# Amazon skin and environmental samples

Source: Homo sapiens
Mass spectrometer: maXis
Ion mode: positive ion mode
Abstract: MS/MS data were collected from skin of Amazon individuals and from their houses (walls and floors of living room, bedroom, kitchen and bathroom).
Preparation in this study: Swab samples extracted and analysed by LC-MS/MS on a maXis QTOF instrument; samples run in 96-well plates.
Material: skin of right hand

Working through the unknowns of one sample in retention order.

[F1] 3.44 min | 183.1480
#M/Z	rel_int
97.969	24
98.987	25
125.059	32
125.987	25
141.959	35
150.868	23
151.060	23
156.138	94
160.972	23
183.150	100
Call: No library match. Formula: undetermined. Mass differences fit HCN to 156.138.

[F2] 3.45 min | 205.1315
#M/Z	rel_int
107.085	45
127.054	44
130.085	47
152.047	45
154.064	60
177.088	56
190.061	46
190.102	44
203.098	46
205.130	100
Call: Tentative composition C10H18N2NaO+. A better scan would help confirm this. Some main peaks are unassigned, so the spectrum may be mixed.

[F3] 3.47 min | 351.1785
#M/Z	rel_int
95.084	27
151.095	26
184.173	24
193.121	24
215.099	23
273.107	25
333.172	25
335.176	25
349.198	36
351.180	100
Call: Tentative composition C17H28NaO6+. This spectrum alone may not be enough to confirm it.

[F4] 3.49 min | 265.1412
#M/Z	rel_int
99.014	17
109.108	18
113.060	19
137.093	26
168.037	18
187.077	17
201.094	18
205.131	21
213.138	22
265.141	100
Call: Composition C13H22NaO4+; not identified further. This ion alone may not settle the call. Some main peaks are unassigned, so the spectrum may be mixed.

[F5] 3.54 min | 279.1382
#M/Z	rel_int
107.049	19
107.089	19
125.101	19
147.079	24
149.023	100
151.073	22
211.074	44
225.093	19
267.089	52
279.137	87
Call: Tentative composition C19H19O2+. A better scan would help confirm this. Some main peaks are unassigned, so the spectrum may be mixed.

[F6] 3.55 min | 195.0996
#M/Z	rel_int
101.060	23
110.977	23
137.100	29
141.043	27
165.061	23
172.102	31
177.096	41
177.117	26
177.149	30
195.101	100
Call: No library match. Formula: undetermined. By mass alone: 101.060 C5H9O2+.

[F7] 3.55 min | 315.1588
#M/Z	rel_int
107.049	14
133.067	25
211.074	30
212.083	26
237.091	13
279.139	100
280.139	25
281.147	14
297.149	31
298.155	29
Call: C19H23O4+; most likely C19H22O4 as [M+H]+. No structure assigned.
Peak formulas, by exact mass: 107.049: C7H7O+; 211.074: C14H11O2+ (loss of C5H12O2); 212.083: C14H12O2+•; 237.091: C16H13O2+ (loss of C3H10O2); 279.139: C19H19O2+ (loss of 2 H2O); 297.149: C19H21O3+ (loss of H2O); 298.155: C19H22O3+•

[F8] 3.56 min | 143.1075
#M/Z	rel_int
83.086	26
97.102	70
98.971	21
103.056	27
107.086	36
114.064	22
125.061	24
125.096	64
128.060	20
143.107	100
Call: C8H15O2+; most likely C8H14O2 as [M+H]+. No structure assigned.
Peak formulas, by exact mass: 83.086: C6H11+ (loss of C2H4O2); 97.102: C7H13+ (loss of CH2O2); 107.086: C8H11+ (loss of 2 H2O); 125.096: C8H13O+ (loss of H2O); 143.107: C8H15O2+ (precursor)
Structure candidates for C8H14O2 [M+H]+, most likely first: CCCC1CCCC(=O)O1: 17%; gamma-Octanolactone, CCCCC1CCC(=O)O1: 10%; not listed: 73%

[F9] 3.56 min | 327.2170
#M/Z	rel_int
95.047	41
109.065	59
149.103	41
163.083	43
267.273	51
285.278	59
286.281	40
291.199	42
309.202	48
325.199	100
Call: Tentative composition C18H31O5+. Some main peaks are unassigned, so the spectrum may be mixed.

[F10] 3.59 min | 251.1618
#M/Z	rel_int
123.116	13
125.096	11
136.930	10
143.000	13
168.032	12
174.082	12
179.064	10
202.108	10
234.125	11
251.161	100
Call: Tentative composition C13H24NaO3+. A better scan would help confirm this.

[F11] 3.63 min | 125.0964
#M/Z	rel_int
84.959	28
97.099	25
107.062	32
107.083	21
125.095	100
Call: Composition C8H13O+; not identified further. A better scan would help confirm this.

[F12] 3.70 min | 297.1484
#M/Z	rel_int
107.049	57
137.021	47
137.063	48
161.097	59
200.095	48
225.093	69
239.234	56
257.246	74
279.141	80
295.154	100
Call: Tentative composition C19H21O3+. Some main peaks are unassigned, so the spectrum may be mixed.

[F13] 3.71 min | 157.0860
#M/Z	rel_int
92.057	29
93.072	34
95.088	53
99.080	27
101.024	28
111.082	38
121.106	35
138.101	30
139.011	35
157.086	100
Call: Tentative composition C8H13O3+. Some main peaks are unassigned, so the spectrum may be mixed.

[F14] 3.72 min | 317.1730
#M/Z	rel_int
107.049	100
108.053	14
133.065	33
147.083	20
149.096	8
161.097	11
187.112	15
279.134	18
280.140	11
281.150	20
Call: Tentative composition C17H26NaO4+.
Peak formulas, by exact mass: 107.049: C7H7O+; 133.065: C9H9O+ (loss of C8H17NaO3); 149.096: C10H13O+ (loss of C7H13NaO3); 161.097: C11H13O+ (loss of C6H13NaO3); 187.112: C13H15O+ (loss of C4H11NaO3)

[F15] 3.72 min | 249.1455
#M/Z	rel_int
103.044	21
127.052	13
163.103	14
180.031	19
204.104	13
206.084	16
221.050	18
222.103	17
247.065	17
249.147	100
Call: Tentative composition C13H22NaO3+. A better scan would help confirm this. Some main peaks are unassigned, so the spectrum may be mixed.

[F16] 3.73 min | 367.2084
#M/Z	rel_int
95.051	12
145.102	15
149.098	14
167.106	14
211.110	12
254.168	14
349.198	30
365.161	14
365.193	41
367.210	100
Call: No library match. Formula: undetermined. Mass differences fit H2O to 349.198.

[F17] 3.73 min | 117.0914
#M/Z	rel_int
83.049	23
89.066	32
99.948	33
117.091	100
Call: C6H13O2+; most likely C6H12O2 as [M+H]+. No structure assigned.

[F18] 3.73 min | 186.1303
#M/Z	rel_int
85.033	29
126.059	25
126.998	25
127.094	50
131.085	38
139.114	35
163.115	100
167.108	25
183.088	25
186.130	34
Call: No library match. Formula: undetermined.

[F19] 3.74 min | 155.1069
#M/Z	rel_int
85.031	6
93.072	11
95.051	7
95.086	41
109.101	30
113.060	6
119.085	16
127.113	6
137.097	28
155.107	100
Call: Composition C9H15O2+; not identified further. A better scan would help confirm this.
Peak formulas, by exact mass: 95.086: C7H11+ (loss of C2H4O2); 109.101: C8H13+ (loss of CH2O2); 113.060: C6H9O2+ (loss of C3H6); 119.085: C9H11+ (loss of 2 H2O); 137.097: C9H13O+ (loss of H2O); 155.107: C9H15O2+ (precursor)
Structure candidates for C9H14O2 [M+H]+, most likely first: 5-pentyl-3H-furan-2-one, CCCCCC1=CCC(=O)O1: 17%; (2-Hydroxymethyl-cyclohexyl)-acetic acid lactone, O=C1CC2CCCCC2CO1: 3%; 3-(1-methyl-2-oxocyclopentyl)propanal, CC1(CCC=O)CCCC1=O: 3%; not listed: 77%

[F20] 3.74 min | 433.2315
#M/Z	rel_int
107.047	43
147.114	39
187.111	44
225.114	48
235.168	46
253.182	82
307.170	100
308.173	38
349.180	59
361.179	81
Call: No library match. Formula: undetermined.

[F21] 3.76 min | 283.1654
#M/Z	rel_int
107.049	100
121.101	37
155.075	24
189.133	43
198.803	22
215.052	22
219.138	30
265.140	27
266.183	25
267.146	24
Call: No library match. Formula: undetermined. By mass alone: 121.101 C9H13+.

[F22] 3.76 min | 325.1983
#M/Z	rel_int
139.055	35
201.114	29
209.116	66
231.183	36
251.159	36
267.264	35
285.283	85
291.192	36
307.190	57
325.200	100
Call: Tentative composition C16H30NaO5+. A better scan would help confirm this. Some main peaks are unassigned, so the spectrum may be mixed.

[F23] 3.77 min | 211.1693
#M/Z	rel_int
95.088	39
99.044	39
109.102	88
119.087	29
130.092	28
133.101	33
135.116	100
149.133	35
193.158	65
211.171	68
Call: Composition C13H23O2+; not identified further.

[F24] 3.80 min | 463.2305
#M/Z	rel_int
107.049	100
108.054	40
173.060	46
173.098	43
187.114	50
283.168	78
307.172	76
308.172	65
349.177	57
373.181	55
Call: Tentative composition C25H35O8+. A better scan would help confirm this.

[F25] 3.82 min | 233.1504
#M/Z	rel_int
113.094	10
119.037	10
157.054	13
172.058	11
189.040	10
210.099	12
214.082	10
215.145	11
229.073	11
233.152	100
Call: Tentative composition C13H22NaO2+. This ion alone may not settle the call.

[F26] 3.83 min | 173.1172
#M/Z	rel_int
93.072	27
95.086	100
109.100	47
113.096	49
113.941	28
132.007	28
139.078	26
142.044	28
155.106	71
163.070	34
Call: C9H17O3+; most likely C9H16O3 as [M+H]+. No structure assigned.

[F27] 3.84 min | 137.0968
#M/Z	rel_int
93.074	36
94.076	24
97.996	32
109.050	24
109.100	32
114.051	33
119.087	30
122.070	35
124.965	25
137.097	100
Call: Tentative composition C9H13O+.

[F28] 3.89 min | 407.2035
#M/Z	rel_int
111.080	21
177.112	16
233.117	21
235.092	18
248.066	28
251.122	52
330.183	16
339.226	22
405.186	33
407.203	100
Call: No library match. Formula: undetermined.

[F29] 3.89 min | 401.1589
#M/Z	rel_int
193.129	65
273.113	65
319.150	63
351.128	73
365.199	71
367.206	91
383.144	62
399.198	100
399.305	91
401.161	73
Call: Tentative composition C22H25O7+. A better scan would help confirm this. Some main peaks are unassigned, so the spectrum may be mixed.

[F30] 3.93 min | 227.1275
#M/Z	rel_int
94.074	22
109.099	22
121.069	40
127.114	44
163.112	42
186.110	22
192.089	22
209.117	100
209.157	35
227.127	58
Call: Composition C12H19O4+; not identified further. Some main peaks are unassigned, so the spectrum may be mixed.
